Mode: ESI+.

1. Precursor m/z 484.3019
70.0655 : 11 (C4H8N+) | 83.0492 : 4 (C5H7O+) | 83.0605 : 4 (C4H7N2+) | 86.0965 : 8 (C5H12N+) | 95.0606 : 4 (C5H7N2+) | 95.0855 : 4 (C7H11+) | 110.0713 : 47 (C5H8N3+) | 112.0869 : 4 (C5H10N3+) | 120.0807 : 9 (C8H10N+) | 145.1010 : 4 (C11H13+) | 156.0770 : 27 (C6H10N3O2+) | 187.1451 : 5 (C9H19N2O2+) | 235.1077 : 6 (C12H15N2O3+) | 420.2881 : 4 (C23H38N3O4+) | 438.2959 : 15 (C23H40N3O5+) | 439.2954 : 5 | 466.2909 : 8 (C24H40N3O6+) | 484.3017 : 100 (precursor)
Which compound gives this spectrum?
Likely formula C24H41N3O7 ([M+H]+, ion C24H42N3O7+). Class: Carboxylic acids and derivatives. A better scan would help confirm this. Confidence 0.77. tR 2.9 min.

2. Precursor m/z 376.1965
59.0609 : 21 | 86.0965 : 26 | 119.0856 : 23 (C9H11+) | 121.1013 : 11 (C9H13+) | 133.1015 : 9 (C10H13+) | 147.0808 : 56 (C10H11O+) | 161.0964 : 88 (C11H13O+) | 162.0994 : 19 | 165.0914 : 25 (C10H13O2+) | 179.1070 : 46 (C11H15O2+) | 189.0911 : 100 (C12H13O2+) | 190.0945 : 20 | 207.1019 : 95 | 208.1052 : 10 | 225.1125 : 73 (C12H17O4+) | 287.1273 : 17 (C17H19O4+) | 305.1376 : 26 (C17H21O5+) | 323.1484 : 53 (C17H23O6+)
What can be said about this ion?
Tentative composition C17H30NO8+. Confidence 0.69. tR 2.9 min.

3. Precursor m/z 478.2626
86.0966 : 9 (C5H12N+) | 107.0854 : 9 (C8H11+) | 119.0857 : 11 (C9H11+) | 123.0802 : 10 (C8H11O+) | 126.0220 : 100 (C2H8NO3S+) | 133.1012 : 17 (C10H13+) | 149.0962 : 8 (C10H13O+) | 180.1021 : 13 (C10H14NO2+) | 208.0639 : 21 (C7H14NO4S+) | 211.1482 : 11 (C16H19+) | 225.1639 : 15 (C17H21+) | 229.1588 : 20 (C16H21O+) | 243.1743 : 24 (C17H23O+) | 335.2371 : 35 (C24H31O+) | 336.2386 : 11 | 353.2478 : 57 (C24H33O2+) | 354.2512 : 15 | 478.2632 : 46 (precursor)
Which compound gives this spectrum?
Likely formula C26H43NO7S ([M+H-2H2O]+, ion C26H40NO5S+). Confidence 0.73. tR 2.9 min.
Structure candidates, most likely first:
  CC(CCC(=O)NCCS(=O)(=O)O)C1CCC2C3C=CC4CC(=O)CCC4(C)C3CC(O)C12C as [M+H-H2O]+ (in silico) (0.07)
  CC(CCC(=O)NCCS(=O)(=O)O)C1CCC2=C3CCC4CC(=O)CCC4(C)C3C=CC21C as [M+H]+ (in silico) (0.04)
  other (0.89)

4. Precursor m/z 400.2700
71.0860 : 11 (C5H11+) | 86.0967 : 9 | 101.0600 : 7 (C5H9O2+) | 111.0441 : 8 (C6H7O2+) | 121.1012 : 9 (C9H13+) | 145.1007 : 10 (C11H13+) | 147.1170 : 10 (C11H15+) | 173.1326 : 8 (C13H17+) | 232.9290 : 9 | 265.1950 : 9 (C20H25+) | 283.2047 : 11 (C20H27O+) | 293.1903 : 8 | 311.2008 : 35 (C21H27O2+) | 312.2018 : 9 | 329.2108 : 100 (C21H29O3+) | 330.2153 : 13 | 347.2217 : 51 (C21H31O4+) | 348.2285 : 7
Which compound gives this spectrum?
Likely formula C21H34O6 ([M+NH4]+, ion C21H38NO6+). Class: Steroids and steroid derivatives. Confidence 0.82. tR 2.9 min.

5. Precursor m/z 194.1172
58.0657 : 17 (C3H8N+) | 59.0496 : 2 (C3H7O+) | 107.0488 : 2 | 107.9597 : 2 | 135.0441 : 51 (C8H7O2+) | 136.0474 : 3 | 138.0665 : 4 | 170.9727 : 2 | 194.1176 : 100 (precursor)
Best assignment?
Likely formula C11H16NO2 ([M]+, ion C11H16NO2+). Confidence 0.86. tR 2.8 min.
Structure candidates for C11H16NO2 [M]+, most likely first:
  (4-carboxyphenyl)methyl-trimethylazanium, C[N+](C)(C)Cc1ccc(C(=O)O)cc1 (0.56)
  (3-carboxyphenyl)methyl-trimethylazanium, C[N+](C)(C)Cc1cccc(C(=O)O)c1 (0.06)
  other (0.38)

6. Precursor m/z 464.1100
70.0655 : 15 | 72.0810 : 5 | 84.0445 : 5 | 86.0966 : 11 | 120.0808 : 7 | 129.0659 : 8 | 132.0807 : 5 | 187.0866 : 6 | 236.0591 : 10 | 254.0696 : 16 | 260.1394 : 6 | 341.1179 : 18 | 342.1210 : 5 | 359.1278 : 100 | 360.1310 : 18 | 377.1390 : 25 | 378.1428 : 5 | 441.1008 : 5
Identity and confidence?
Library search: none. No confident formula. Fragments with one fitting formula: 132.0807 C9H10N+, 120.0808 C8H10N+, 86.0966 C5H12N+, 72.0810 C4H10N+, 70.0655 C4H8N+. Commonly read as 70.0655 (proline immonium), though other structures fit. tR 2.7 min.

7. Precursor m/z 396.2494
51.9299 : 2 | 70.0656 : 5 (C4H8N+) | 72.0811 : 4 (C4H10N+) | 86.0964 : 6 (C5H12N+) | 87.0442 : 5 (C4H7O2+) | 95.0599 : 3 (C5H7N2+) | 110.0713 : 30 (C5H8N3+) | 112.0867 : 4 (C5H10N3+) | 120.0808 : 3 (C8H10N+) | 133.1011 : 3 (C10H13+) | 156.0767 : 17 (C6H10N3O2+) | 176.0793 : 3 | 236.1006 : 5 | 350.2434 : 22 (C19H32N3O3+) | 396.2494 : 100 (precursor)
Which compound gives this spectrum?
Likely formula C20H33N3O5 ([M+H]+, ion C20H34N3O5+). Confidence 0.87. tR 2.9 min.
Structure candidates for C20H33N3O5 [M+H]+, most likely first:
  O=C(O)CCCCCCCCCCCCC(=O)NC(Cc1cnc[nH]1)C(=O)O (in silico) (0.15)
  CCCCCCCCCCOC(=O)CCC(=O)NC(Cc1cnc[nH]1)C(=O)O (in silico) (0.03)
  other (0.82)

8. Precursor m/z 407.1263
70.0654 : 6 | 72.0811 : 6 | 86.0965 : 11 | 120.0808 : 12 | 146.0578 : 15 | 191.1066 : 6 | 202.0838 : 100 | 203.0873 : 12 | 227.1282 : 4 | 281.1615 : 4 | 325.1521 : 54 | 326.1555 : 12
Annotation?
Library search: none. No confident formula. Fragments with one fitting formula: 120.0808 C8H10N+, 86.0965 C5H12N+, 72.0811 C4H10N+, 70.0654 C4H8N+. tR 2.7 min.

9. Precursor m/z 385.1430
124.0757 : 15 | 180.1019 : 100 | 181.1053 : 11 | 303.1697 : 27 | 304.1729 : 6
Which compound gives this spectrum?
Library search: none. Tentative formulas, best first: C17H25N2O6S+, score 0.24. tR 2.7 min.

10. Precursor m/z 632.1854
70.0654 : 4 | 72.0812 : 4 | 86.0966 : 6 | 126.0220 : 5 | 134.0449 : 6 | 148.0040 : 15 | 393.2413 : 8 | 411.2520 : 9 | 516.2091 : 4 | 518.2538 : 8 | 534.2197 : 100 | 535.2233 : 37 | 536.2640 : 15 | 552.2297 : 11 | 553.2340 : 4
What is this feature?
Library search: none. No confident formula. Neutral losses: SO3 to 552.2297. Fragments with one fitting formula: 86.0966 C5H12N+. tR 3.0 min.

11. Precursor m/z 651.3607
70.0655 : 17 (C4H8N+) | 86.0966 : 49 (C5H12N+) | 116.0705 : 50 (C5H10NO2+) | 212.1277 : 42 (C11H18NO3+) | 228.1025 : 22 (C14H14NO2+) | 229.1546 : 25 (C11H21N2O3+) | 233.1652 : 17 (C14H21N2O+) | 264.1228 : 62 (C14H18NO4+) | 311.1745 : 81 (C19H23N2O2+) | 339.1701 : 39 (C20H23N2O3+) | 341.1863 : 100 (C20H25N2O3+) | 342.1890 : 17 | 359.1968 : 75 (C20H27N2O4+) | 369.1814 : 51 (C21H25N2O4+) | 377.2053 : 17 | 387.1920 : 37 (C21H27N2O5+) | 452.2532 : 20 | 482.2658 : 32
What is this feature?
Tentative composition C32H51N4O10+. Confidence 0.64. tR 2.9 min.

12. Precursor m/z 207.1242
83.0605 : 17 (C4H7N2+) | 84.0445 : 4 | 84.9598 : 75 | 102.9704 : 15 | 124.0870 : 20 (C6H10N3+) | 125.9862 : 19 | 143.9969 : 31 | 148.0869 : 27 (C8H10N3+) | 149.0597 : 8 | 149.0907 : 3 | 162.0074 : 4 | 165.1135 : 100 (C8H13N4+) | 166.0975 : 27 (C8H12N3O+) | 166.1168 : 9 | 184.9692 : 7 | 207.1241 : 29 (precursor)
Best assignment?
Composition C10H15N4O+; not identified further. A better scan would help confirm this. Confidence 0.94. tR 2.8 min.

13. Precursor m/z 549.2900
70.0655 : 18 (C4H8N+) | 72.0813 : 13 (C4H10N+) | 84.0444 : 4 | 84.0808 : 4 | 86.0966 : 42 (C5H12N+) | 100.0758 : 25 (C5H10NO+) | 116.0707 : 55 (C5H10NO2+) | 120.0809 : 53 (C8H10N+) | 129.1026 : 3 | 131.0815 : 8 (C5H11N2O2+) | 136.0756 : 13 (C8H10NO+) | 146.0813 : 100 (C6H12NO3+) | 173.0928 : 4 | 259.1652 : 63 (C12H23N2O4+) | 263.1389 : 55 (C14H19N2O3+) | 264.1422 : 11 | 287.1597 : 37 (C13H23N2O5+) | 367.0826 : 9
What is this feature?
Likely formula C27H40N4O8 ([M+H]+, ion C27H41N4O8+). Confidence 0.72. tR 2.7 min.

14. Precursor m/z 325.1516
70.0656 : 7 (C4H8N+) | 146.0578 : 17 (C7H9NNaO+) | 202.0838 : 100 (C10H13NNaO2+) | 203.0870 : 10 | 262.1176 : 4 | 325.1541 : 11 (precursor)
Annotation?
Tentative composition C17H22N2NaO3+. A better scan would help confirm this. Confidence 0.73. tR 2.7 min.

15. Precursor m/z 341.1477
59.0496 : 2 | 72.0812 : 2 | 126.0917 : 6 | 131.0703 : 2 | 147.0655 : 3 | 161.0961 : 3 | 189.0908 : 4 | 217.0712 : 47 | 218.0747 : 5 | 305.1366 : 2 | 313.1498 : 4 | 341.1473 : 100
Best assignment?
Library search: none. Tentative formulas, best first: C14H21N4O6+, score 0.08. tR 3.0 min.

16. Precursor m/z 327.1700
148.0735 : 42 (C7H11NNaO+) | 184.0739 : 4 (C10H11NNaO+) | 202.0839 : 100 (C10H13NNaO2+) | 203.0869 : 11 | 327.1723 : 4
What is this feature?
Tentative composition C17H24N2NaO3+. Confidence 0.69. tR 2.8 min.

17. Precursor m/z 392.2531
57.0705 : 12 (C4H9+) | 71.0858 : 14 (C5H11+) | 81.0701 : 8 (C6H9+) | 86.0965 : 55 (C5H12N+) | 95.0855 : 7 (C7H11+) | 120.0808 : 80 (C8H10N+) | 121.0845 : 6 | 149.0234 : 100 (C8H5O3+) | 150.0269 : 14 | 161.1327 : 7 (C12H17+) | 167.0342 : 10 (C8H7O4+) | 207.1383 : 8 (C13H19O2+) | 221.1539 : 8 (C14H21O2+) | 225.1486 : 19 (C13H21O3+) | 233.1647 : 50 (C14H21N2O+) | 234.1674 : 9 | 245.1856 : 7 (C12H25N2O3+) | 261.1602 : 15 (C15H21N2O2+)
Best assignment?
Likely formula C21H33N3O4 ([M+H]+, ion C21H34N3O4+). Confidence 0.97. tR 2.9 min.
Structure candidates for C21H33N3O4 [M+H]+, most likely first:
  Phe-Leu-Ile, CCC(C)C(NC(=O)C(CC(C)C)NC(=O)C(N)Cc1ccccc1)C(=O)O (0.04)
  Phe-Ile-Leu, CCC(C)C(NC(=O)C(N)Cc1ccccc1)C(=O)NC(CC(C)C)C(=O)O (0.04)
  Ile-Phe-Ile, CCC(C)C(N)C(=O)NC(Cc1ccccc1)C(=O)NC(C(=O)O)C(C)CC (0.04)
  Leu-Phe-Leu, CC(C)CC(N)C(=O)NC(Cc1ccccc1)C(=O)NC(CC(C)C)C(=O)O (0.04)
  other (0.84)

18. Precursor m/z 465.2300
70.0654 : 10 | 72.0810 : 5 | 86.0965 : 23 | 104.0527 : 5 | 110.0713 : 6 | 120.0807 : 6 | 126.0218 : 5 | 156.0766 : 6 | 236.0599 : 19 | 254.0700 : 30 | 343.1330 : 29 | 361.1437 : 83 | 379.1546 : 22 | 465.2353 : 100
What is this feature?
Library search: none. No confident formula. Fragments with one fitting formula: 120.0807 C8H10N+, 86.0965 C5H12N+, 72.0810 C4H10N+, 70.0654 C4H8N+. Commonly read as 86.0965 (leucine or isoleucine immonium), though other structures fit. tR 2.8 min.

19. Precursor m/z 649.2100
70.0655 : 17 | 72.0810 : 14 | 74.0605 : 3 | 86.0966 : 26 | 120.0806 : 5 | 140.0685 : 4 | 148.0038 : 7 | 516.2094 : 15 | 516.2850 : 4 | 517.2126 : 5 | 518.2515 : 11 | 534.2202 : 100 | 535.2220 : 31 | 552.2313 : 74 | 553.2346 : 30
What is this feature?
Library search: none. No confident formula. Fragments with one fitting formula: 120.0806 C8H10N+, 86.0966 C5H12N+, 72.0810 C4H10N+, 70.0655 C4H8N+. Commonly read as 86.0966 (leucine or isoleucine immonium), 70.0655 (proline immonium), though other structures fit. tR 2.9 min.

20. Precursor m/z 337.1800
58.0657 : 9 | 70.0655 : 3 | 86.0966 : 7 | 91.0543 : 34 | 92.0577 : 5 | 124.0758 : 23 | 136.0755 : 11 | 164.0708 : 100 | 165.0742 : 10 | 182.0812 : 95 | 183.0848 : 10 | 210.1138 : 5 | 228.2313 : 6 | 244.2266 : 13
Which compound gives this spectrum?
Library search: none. No confident formula. Fragments with one fitting formula: 91.0543 C7H7+, 86.0966 C5H12N+, 58.0657 C3H8N+. Commonly read as 91.0543 (benzyl or tropylium), though other structures fit. tR 2.8 min.

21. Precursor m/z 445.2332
72.0811 : 57 (C4H10N+) | 137.0597 : 49 (C8H9O2+) | 138.0630 : 4 | 179.0703 : 17 (C10H11O3+) | 249.1597 : 5 (C14H21N2O2+) | 250.1436 : 100 (C14H20NO3+) | 251.1469 : 16 | 267.1701 : 76 (C14H23N2O3+) | 268.1733 : 12 | 445.2332 : 24 (precursor)
Annotation?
[M+H]+ of C24H32N2O6; best candidate, uncertain: JBIR-94, COc1cc(CCC(=O)NCCCCNC(=O)CCc2ccc(O)c(OC)c2)ccc1O. Confidence 0.70. tR 2.8 min.
Structure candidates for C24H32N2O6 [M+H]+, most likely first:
  JBIR-94, COc1cc(CCC(=O)NCCCCNC(=O)CCc2ccc(O)c(OC)c2)ccc1O (0.70)
  other (0.30)

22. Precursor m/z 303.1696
124.0757 : 24 (C7H10NO+) | 138.0914 : 4 | 180.1020 : 100 (C10H14NO2+) | 181.1054 : 12 | 303.1697 : 4 (precursor)
Which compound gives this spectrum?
Tentative composition C17H23N2O3+. Confidence 0.53. tR 2.7 min.

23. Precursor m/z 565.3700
70.0655 : 5 (C4H8N+) | 72.0811 : 6 (C4H10N+) | 74.0600 : 3 (C3H8NO+) | 84.0810 : 3 (C5H10N+) | 86.0965 : 31 (C5H12N+) | 91.9269 : 4 | 110.0716 : 4 (C5H8N3+) | 120.0810 : 6 (C8H10N+) | 379.2431 : 4 | 518.5333 : 3 | 551.9646 : 3 | 565.3721 : 100 (precursor)
Identity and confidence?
Tentative composition C28H49N6O6+. Another ion of the same compound would help confirm this. Confidence 0.75. tR 3.0 min.

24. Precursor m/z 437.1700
70.0654 : 6 (C4H8N+) | 72.0811 : 95 (C4H10N+) | 86.0965 : 19 (C5H12N+) | 89.0597 : 4 | 103.0392 : 4 (C4H7O3+) | 116.0710 : 4 (C5H10NO2+) | 133.0854 : 5 | 149.0243 : 11 (C8H5O3+) | 210.1492 : 5 | 293.0919 : 4 | 348.0871 : 4 | 349.0718 : 7 (C20H13O6+) | 366.0975 : 8 (C20H16NO6+) | 378.0974 : 100 (C21H16NO6+) | 379.0995 : 21 | 420.1440 : 93 (C24H22NO6+) | 421.1479 : 35 | 437.1704 : 74 (precursor)
Annotation?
Tentative composition C24H25N2O6+. Confidence 0.82. tR 2.9 min.

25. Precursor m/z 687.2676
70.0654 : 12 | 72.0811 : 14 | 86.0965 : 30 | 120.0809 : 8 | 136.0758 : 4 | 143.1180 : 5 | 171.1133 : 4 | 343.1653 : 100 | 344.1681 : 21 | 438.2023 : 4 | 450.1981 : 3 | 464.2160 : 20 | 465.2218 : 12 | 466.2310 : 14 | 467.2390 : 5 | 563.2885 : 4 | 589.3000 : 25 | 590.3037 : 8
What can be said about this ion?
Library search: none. No confident formula. Fragments with one fitting formula: 120.0809 C8H10N+, 86.0965 C5H12N+, 72.0811 C4H10N+, 70.0654 C4H8N+. Commonly read as 86.0965 (leucine or isoleucine immonium), though other structures fit. tR 2.7 min.

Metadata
Organism or sample type: Mus musculus
Acquired on: Q Exactive
Preparation in this study: Fecal samples extracted and analysed by C18 reversed-phase UHPLC on a Thermo Q Exactive, positive-mode LC-MS/MS.
This injection: time: day 4 of sleep disruption; strain: C57BL/6N; material: feces; treatment: sleep disruption; medium: high-fat diet; method: C18 RP UHPLC, Q Exactive, positive mode; latitude and longitude as deposited: 42.06 N, 87.67 W
Project: ONR MouseStudy
Accession: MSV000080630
